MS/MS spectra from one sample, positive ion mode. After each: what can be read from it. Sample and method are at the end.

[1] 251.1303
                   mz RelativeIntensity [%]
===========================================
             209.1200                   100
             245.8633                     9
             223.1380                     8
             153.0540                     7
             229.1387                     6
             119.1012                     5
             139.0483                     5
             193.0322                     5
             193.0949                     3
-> Ion formula C14H19O4+; adduct and structure open. A better scan would help confirm this. Much of the strong signal is not assigned to this ion. tR 232 s.

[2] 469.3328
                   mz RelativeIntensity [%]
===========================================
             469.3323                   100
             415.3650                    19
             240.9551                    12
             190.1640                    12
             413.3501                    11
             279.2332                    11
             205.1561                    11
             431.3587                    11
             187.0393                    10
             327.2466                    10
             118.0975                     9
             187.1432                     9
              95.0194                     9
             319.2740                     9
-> Best ion formula, uncertain: C28H46NaO4+. Another ion of the same compound would help confirm this. tR 322 s.

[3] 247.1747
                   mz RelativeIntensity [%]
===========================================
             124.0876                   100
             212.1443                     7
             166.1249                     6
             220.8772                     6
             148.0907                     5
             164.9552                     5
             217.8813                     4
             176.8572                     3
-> Ranked ion formulas (unconfirmed): C13H27O2S+ 0.20. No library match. tR 339 s.

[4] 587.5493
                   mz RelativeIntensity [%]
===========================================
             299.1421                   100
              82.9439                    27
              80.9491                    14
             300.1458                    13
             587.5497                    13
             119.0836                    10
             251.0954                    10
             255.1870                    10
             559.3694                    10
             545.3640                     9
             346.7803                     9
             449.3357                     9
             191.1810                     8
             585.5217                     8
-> Best ion formula, uncertain: C36H72N2NaO2+. Another ion of the same compound would help confirm this. tR 367 s.

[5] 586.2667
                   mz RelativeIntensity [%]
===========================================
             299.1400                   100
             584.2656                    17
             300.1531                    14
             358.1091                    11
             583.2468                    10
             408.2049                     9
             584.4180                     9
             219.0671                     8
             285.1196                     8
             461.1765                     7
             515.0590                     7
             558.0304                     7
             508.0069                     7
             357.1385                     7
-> Ranked ion formulas (unconfirmed): C31H40NO10+ 0.10. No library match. tR 245 s.

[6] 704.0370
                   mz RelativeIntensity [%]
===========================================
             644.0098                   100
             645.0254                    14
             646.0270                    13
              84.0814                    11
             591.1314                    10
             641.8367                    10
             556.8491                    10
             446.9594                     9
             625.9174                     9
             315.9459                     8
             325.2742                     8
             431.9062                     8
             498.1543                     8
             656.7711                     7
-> Mass differences fit C2H4O2 to 644.0098. By mass alone: 84.0814 C5H10N+. Formula: undetermined. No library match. tR 175 s.

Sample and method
Sample origin: Homo sapiens
MS platform: maXis
Study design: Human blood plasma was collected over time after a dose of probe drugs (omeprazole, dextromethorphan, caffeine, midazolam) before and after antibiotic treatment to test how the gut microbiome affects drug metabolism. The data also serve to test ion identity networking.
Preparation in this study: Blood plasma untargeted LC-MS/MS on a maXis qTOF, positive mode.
Time: 300 min after dosing
Clinical group: before antibiotics
Treatment: probe drugs (omeprazole, dextromethorphan, caffeine, midazolam)
Material: blood plasma
Method: LC-MS/MS positive mode maXis
Project: INN - Drug Metabolism Blood
